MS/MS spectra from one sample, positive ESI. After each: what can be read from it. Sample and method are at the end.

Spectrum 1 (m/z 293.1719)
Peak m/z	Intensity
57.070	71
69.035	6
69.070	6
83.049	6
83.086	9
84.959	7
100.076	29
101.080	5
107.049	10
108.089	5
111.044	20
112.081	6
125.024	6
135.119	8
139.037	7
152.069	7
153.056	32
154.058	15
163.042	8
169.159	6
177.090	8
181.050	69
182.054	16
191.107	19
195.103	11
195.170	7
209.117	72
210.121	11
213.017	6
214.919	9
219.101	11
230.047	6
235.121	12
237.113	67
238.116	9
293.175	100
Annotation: Precursor loses C4H8 to 237.113. Fragments with one fitting formula: 169.159 C11H21O+, 111.044 C6H7O2+, 83.086 C6H11+, 69.070 C5H9+, 57.070 C4H9+. No formula scored well. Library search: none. Observed at 201 s.

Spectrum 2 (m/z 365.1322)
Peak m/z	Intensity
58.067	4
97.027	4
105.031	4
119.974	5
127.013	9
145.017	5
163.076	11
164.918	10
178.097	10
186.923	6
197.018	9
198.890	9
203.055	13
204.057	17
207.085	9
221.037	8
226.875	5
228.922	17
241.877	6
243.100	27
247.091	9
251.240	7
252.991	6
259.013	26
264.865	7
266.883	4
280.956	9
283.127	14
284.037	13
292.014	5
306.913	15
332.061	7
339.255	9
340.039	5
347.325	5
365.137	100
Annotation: Ion formula probably C20H22NaO5+. Observed at 202 s.

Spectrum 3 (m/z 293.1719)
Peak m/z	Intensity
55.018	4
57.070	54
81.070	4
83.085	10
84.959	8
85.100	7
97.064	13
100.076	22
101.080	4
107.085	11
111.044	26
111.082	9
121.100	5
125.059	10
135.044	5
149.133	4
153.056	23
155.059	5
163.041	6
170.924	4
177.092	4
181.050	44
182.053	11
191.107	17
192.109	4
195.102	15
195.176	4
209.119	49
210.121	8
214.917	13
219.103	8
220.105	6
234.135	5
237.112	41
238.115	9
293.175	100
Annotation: Precursor loses C4H8 to 237.112. Fragments with one fitting formula: 149.133 C11H17+, 111.044 C6H7O2+, 107.085 C8H11+, 100.076 C5H10NO+, 83.085 C6H11+, 81.070 C6H9+, 57.070 C4H9+, 55.018 C3H3O+. No formula scored well. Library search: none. Observed at 204 s.

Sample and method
Organism or sample type: Streptomyces sp.
Study design: An endophytic Streptomyces strain from Citrus was cultured in two media and analysed by LC-MS for molecular networking. Culture broth (Meio) and mycelium (Micelio) extracts, some with XAD resin, were compared.
Extract: XAD resin adsorption
Strain: CBMAI 2043
Material: culture broth
Title: Endophytic Streptomyces sp. CBMAI 2043
Tags: Streptomyces, endophytic, Citrus
Repository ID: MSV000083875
